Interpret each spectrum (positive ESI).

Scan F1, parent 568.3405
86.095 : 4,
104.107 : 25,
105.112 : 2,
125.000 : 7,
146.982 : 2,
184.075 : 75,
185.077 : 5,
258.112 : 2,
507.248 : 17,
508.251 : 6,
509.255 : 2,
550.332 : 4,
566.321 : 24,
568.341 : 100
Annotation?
Likely the lipid LPC 22:6 (C30H50NO7P, [M+H]+). Observed at 7.3 min.
Fragment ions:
  568.341: C30H51NO7P+ (precursor)
  550.332: C30H49NO6P+ (loss of H2O)
  125.000: C2H6O4P+
  104.107: C5H14NO+

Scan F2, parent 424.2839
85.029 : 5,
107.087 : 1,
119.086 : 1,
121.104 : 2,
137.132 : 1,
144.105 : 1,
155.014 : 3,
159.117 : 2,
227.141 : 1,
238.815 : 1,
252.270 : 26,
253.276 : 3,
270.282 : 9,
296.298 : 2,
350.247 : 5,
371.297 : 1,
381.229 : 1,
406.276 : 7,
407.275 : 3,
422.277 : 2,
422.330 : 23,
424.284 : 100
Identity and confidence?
Likely the lipid LPE O-15:1 (C20H42NO6P, [M+H]+). Observed at 7.4 min.
Fragment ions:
  424.284: C20H43NO6P+ (precursor)
  406.276: C20H41NO5P+ (loss of H2O)
  350.247: C17H37NO4P+ (loss of C3H6O2)
  296.298: C19H38NO+
  270.282: C17H36NO+
  252.270: C17H34N+
  227.141: C9H24O4P+
  159.117: C12H15+
  137.132: C10H17+
  119.086: C9H11+
  107.087: C8H11+
  85.029: C4H5O2+

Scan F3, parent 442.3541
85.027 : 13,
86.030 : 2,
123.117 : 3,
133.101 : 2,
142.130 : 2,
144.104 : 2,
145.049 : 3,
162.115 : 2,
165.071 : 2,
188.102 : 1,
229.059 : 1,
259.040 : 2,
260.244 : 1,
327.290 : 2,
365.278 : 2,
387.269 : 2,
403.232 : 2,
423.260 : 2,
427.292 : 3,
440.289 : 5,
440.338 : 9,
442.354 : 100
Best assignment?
Best ion formula, uncertain: C25H48NO5+. A better scan would help confirm this. Observed at 7.4 min.

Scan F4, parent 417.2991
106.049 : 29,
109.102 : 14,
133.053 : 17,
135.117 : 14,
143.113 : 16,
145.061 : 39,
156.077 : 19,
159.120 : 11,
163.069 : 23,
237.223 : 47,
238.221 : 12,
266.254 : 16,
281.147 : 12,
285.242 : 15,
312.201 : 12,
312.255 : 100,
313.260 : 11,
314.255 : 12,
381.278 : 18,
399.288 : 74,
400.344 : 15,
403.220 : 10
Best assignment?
Likely formula C21H40N2O6 ([M+H]+, ion C21H41N2O6+). Likely class: Carboxylic acids and derivatives. A better scan would help confirm this. Observed at 7.4 min.
Fragment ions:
  399.288: C21H39N2O5+ (loss of H2O)
  381.278: C21H37N2O4+ (loss of 2 H2O)
  312.255: C18H34NO3+
  285.242: C17H33O3+
  237.223: C16H29O+
  145.061: C5H9N2O3+
  135.117: C10H15+
  109.102: C8H13+
Structure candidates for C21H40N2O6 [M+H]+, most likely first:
  16% CCCCCCCCCCCCCC(O)CC(=O)NCC(=O)NC(CO)C(=O)O (in silico)
  3% CC(C)CCCCCCCCCCC(O)CC(=O)NCC(=O)NC(CO)C(=O)O (in silico)
  81% something else

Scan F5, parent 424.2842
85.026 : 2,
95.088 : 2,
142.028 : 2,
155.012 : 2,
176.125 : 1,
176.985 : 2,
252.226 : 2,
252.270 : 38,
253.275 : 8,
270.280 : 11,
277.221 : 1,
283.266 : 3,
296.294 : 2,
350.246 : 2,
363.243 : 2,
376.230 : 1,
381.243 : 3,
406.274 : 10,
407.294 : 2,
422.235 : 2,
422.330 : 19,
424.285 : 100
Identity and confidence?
Likely the lipid LPE O-15:1 (C20H42NO6P, [M+H]+). Observed at 7.4 min.
Fragment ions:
  424.285: C20H43NO6P+ (precursor)
  406.274: C20H41NO5P+ (loss of H2O)
  381.243: C18H38O6P+ (loss of C2H5N)
  350.246: C17H37NO4P+ (loss of C3H6O2)
  296.294: C19H38NO+
  283.266: C18H35O2+
  270.280: C17H36NO+
  252.270: C17H34N+
  142.028: C2H9NO4P+

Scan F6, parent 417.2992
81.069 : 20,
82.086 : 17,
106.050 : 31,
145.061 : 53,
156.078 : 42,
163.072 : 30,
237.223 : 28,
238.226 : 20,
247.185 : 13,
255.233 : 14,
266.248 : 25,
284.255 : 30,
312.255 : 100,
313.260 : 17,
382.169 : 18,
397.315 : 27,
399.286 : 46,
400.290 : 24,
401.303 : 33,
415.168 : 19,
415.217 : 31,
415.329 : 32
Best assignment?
Likely formula C21H40N2O6 ([M+H]+, ion C21H41N2O6+). Likely class: Carboxylic acids and derivatives. A better scan would help confirm this. Observed at 7.4 min.
Fragment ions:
  399.286: C21H39N2O5+ (loss of H2O)
  312.255: C18H34NO3+
  266.248: C17H32NO+
  255.233: C16H31O2+
  237.223: C16H29O+
  163.072: C5H11N2O4+
  145.061: C5H9N2O3+
  106.050: C3H8NO3+
  81.069: C6H9+
Structure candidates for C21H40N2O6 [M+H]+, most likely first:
  16% CCCCCCCCCCCCCC(O)CC(=O)NCC(=O)NC(CO)C(=O)O (in silico)
  3% CC(C)CCCCCCCCCCC(O)CC(=O)NCC(=O)NC(CO)C(=O)O (in silico)
  81% something else

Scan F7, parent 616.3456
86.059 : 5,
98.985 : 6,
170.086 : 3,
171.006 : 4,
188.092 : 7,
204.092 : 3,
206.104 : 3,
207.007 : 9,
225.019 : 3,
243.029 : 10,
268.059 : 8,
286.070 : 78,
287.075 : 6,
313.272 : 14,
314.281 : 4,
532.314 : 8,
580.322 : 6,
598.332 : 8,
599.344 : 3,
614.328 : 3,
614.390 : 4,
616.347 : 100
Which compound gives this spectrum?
Likely formula C27H54NO12P ([M+H]+, ion C27H55NO12P+). Observed at 7.4 min.
Fragment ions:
  616.347: C27H55NO12P+ (precursor)
  598.332: C27H53NO11P+ (loss of H2O)
  580.322: C27H51NO10P+ (loss of 2 H2O)
  313.272: C19H37O3+
  188.092: C8H14NO4+
  171.006: C3H8O6P+
  98.985: H4O4P+
  86.059: C4H8NO+

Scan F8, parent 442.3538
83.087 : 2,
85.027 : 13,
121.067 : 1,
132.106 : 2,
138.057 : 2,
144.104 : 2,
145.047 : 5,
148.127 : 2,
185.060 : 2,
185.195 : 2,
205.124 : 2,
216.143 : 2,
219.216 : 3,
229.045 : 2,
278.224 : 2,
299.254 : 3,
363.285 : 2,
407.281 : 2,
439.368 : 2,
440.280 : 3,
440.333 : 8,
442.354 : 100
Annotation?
Best ion formula, uncertain: C25H48NO5+. A better scan would help confirm this. Observed at 7.4 min.

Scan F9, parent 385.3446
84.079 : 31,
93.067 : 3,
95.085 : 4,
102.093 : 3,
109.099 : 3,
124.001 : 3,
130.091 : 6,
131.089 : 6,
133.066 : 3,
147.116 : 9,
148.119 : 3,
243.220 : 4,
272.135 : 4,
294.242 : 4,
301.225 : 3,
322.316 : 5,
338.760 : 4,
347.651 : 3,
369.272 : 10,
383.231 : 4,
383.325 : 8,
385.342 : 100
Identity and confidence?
Best ion formula, uncertain: C22H45N2O3+. Observed at 7.4 min.

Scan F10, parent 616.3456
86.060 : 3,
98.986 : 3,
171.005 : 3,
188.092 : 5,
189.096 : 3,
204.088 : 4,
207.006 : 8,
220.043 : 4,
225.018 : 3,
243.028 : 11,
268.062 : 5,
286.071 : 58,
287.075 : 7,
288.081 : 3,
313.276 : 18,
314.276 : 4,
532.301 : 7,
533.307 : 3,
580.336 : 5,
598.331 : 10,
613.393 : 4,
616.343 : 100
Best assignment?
Likely formula C27H54NO12P ([M+H]+, ion C27H55NO12P+). A better scan would help confirm this. Observed at 7.4 min.
Fragment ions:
  616.343: C27H55NO12P+ (precursor)
  532.301: C26H47NO8P+ (loss of CH8O4)
  313.276: C19H37O3+
  204.088: C8H14NO5+
  188.092: C8H14NO4+
  171.005: C3H8O6P+
  98.986: H4O4P+
  86.060: C4H8NO+

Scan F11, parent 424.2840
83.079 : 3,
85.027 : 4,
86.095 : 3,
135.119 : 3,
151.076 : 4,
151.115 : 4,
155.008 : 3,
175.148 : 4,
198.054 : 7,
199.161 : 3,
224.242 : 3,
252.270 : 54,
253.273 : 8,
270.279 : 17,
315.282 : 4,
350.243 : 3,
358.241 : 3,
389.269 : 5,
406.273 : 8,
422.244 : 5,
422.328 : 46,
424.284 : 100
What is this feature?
Likely the lipid LPE O-15:1 (C20H42NO6P, [M+H]+). Observed at 7.4 min.
Fragment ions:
  424.284: C20H43NO6P+ (precursor)
  406.273: C20H41NO5P+ (loss of H2O)
  358.241: C15H37NO6P+ (loss of C5H6)
  350.243: C17H37NO4P+ (loss of C3H6O2)
  270.279: C17H36NO+
  252.270: C17H34N+
  198.054: C5H13NO5P+
  175.148: C13H19+
  151.076: C9H11O2+
  135.119: C10H15+
  86.095: C5H12N+
  85.027: C4H5O2+

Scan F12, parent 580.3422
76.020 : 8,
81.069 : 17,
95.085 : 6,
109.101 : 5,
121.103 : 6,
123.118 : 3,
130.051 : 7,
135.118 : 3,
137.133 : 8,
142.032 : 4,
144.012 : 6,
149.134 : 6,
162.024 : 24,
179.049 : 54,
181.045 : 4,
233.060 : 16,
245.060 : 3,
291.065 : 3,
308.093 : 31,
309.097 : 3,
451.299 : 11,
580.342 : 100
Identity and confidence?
[M+H]+ of C30H49N3O6S; a weak lead is CC(C)=CCCC(C)=CCCC(C)=CCCC(C)=CCSCC(NC(=O)CCC(N)C(=O)O)C(=O)NCC(=O)O or something close to it. Likely class: Carboxylic acids and derivatives. Observed at 7.4 min.
Fragment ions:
  580.342: C30H50N3O6S+ (precursor)
  162.024: C5H8NO3S+
  149.134: C11H17+
  144.012: C5H6NO2S+
  142.032: C6H8NOS+
  137.133: C10H17+
  135.118: C10H15+
  130.051: C5H8NO3+
  123.118: C9H15+
  121.103: C9H13+
  109.101: C8H13+
  95.085: C7H11+
  81.069: C6H9+
  76.020: C2H6NS+
Structure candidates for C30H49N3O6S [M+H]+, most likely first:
  65% CC(C)=CCCC(C)=CCCC(C)=CCCC(C)=CCSCC(NC(=O)CCC(N)C(=O)O)C(=O)NCC(=O)O
  9% CC(C)=CCCC(C)=CCCC(C)=CCCC(C)=CCNC(CCC(=O)NC(CS)C(=O)NCC(=O)O)C(=O)O
  26% something else

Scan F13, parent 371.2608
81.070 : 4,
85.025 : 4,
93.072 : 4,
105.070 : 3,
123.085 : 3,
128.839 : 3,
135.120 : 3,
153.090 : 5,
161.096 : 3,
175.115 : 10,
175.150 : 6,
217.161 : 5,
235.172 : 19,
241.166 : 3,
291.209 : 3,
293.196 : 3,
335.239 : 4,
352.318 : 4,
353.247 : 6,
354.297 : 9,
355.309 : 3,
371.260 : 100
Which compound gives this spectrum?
Best ion formula, uncertain: C24H35O3+. Possibly formed in the source. Observed at 7.4 min.

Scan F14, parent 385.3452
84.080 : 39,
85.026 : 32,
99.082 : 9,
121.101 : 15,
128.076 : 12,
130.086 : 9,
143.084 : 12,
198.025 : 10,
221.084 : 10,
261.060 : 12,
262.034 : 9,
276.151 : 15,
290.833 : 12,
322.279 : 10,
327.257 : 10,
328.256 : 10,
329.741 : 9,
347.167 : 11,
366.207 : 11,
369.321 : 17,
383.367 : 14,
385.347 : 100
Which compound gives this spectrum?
Best ion formula, uncertain: C22H45N2O3+. A better scan would help confirm this. Observed at 7.4 min.

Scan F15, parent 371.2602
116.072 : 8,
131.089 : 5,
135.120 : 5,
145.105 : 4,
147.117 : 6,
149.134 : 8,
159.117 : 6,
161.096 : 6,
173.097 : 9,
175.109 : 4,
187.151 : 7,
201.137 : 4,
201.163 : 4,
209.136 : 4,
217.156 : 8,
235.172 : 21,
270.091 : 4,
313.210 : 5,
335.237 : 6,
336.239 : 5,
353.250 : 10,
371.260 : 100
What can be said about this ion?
The ion is C24H35O3+. Possibly formed in the source. Observed at 7.5 min.

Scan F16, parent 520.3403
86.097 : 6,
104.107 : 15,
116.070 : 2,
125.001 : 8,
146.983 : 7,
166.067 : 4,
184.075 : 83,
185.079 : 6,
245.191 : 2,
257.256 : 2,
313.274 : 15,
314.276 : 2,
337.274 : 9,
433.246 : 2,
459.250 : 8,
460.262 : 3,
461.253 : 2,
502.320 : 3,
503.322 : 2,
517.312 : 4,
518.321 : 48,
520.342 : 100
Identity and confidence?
A weak lead: LPC 18:2, C26H50NO7P, [M+H]+. Observed at 7.5 min.
Fragment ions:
  520.342: C26H51NO7P+ (precursor)
  337.274: C21H37O3+
  313.274: C19H37O3+
  166.067: C12H8N+
  125.001: C2H6O4P+
  104.107: C5H14NO+
  86.097: C5H12N+

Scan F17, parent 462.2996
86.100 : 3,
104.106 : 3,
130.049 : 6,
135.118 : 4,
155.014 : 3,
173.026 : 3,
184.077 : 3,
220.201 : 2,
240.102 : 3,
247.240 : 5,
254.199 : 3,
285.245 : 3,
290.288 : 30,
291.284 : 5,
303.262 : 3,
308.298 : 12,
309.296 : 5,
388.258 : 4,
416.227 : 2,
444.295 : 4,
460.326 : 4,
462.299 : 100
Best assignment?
Best ion formula, uncertain: C23H45NO6P+. Observed at 7.5 min.
Fragment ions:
  462.299: C23H45NO6P+ (precursor)
  308.298: C20H38NO+
  290.288: C20H36N+
  285.245: C17H33O3+
  184.077: C12H10NO+
  135.118: C10H15+
  130.049: C5H8NO3+
  104.106: C5H14NO+

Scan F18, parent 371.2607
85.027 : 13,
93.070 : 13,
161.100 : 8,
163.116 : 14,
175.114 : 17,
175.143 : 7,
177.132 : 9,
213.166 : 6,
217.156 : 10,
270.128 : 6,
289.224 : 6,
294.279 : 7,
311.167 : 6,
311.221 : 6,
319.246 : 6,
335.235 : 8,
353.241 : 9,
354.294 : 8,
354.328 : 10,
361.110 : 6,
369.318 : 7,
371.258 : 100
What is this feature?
The ion is C24H35O3+. A better scan would help confirm this. Observed at 7.5 min.

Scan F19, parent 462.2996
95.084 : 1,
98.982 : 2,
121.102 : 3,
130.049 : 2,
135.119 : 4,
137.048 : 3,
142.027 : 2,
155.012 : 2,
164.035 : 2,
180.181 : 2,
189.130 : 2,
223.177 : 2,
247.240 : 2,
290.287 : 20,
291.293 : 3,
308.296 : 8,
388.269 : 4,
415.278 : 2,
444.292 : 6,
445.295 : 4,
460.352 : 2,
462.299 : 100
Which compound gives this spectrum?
Likely formula C23H44NO6P ([M+H]+, ion C23H45NO6P+). Likely class: Glycerophospholipids. Observed at 7.5 min.
Fragment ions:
  462.299: C23H45NO6P+ (precursor)
  444.292: C23H43NO5P+ (loss of H2O)
  308.296: C20H38NO+
  290.287: C20H36N+
  189.130: C13H17O+
  164.035: C8H6NO3+
  142.027: C2H9NO4P+
  135.119: C10H15+
  130.049: C5H8NO3+
  121.102: C9H13+

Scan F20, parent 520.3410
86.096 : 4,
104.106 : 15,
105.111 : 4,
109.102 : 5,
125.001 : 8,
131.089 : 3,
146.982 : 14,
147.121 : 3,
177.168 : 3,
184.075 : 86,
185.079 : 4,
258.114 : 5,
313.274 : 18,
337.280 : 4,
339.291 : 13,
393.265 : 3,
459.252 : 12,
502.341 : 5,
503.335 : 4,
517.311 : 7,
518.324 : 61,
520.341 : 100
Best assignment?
Likely formula C26H50NO7P ([M+H]+, ion C26H51NO7P+). Likely class: Glycerophospholipids. Observed at 7.5 min.
Fragment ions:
  520.341: C26H51NO7P+ (precursor)
  339.291: C21H39O3+
  313.274: C19H37O3+
  258.114: C15H16NO3+
  125.001: C2H6O4P+
  109.102: C8H13+
  104.106: C5H14NO+
  86.096: C5H12N+

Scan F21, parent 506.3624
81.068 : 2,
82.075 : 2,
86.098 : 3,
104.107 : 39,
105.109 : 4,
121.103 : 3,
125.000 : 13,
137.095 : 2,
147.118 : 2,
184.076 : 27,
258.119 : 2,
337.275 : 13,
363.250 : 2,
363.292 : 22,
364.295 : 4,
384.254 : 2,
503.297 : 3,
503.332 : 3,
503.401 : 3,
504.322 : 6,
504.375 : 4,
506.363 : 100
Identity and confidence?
A weak lead: LPC O-18:2, C26H52NO6P, [M+H]+. Observed at 7.5 min.
Fragment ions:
  506.363: C26H53NO6P+ (precursor)
  384.254: C17H39NO6P+
  363.292: C23H39O3+
  337.275: C21H37O3+
  147.118: C11H15+
  137.095: C9H13O+
  125.000: C2H6O4P+
  121.103: C9H13+
  104.107: C5H14NO+
  86.098: C5H12N+

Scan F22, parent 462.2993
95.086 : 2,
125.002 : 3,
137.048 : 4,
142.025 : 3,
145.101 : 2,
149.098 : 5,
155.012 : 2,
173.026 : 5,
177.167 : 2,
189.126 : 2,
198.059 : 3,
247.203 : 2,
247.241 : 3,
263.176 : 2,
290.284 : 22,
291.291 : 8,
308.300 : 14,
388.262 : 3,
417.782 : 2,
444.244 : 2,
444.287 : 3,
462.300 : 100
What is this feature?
A weak lead: LPE O-18:3, C23H44NO6P, [M+H]+. A better scan would help confirm this. Observed at 7.5 min.
Fragment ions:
  462.300: C23H45NO6P+ (precursor)
  444.287: C23H43NO5P+ (loss of H2O)
  388.262: C20H39NO4P+ (loss of C3H6O2)
  290.284: C20H36N+
  263.176: C13H28O3P+
  247.241: C18H31+
  149.098: C10H13O+
  145.101: C11H13+
  125.002: C2H6O4P+
  95.086: C7H11+

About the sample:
Organism: Mus musculus
Instrument: maXis
Preparation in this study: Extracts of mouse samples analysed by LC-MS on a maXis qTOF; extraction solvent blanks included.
Sample metadata: model: MUP-uPA; genotype: Rag1 knockout
Data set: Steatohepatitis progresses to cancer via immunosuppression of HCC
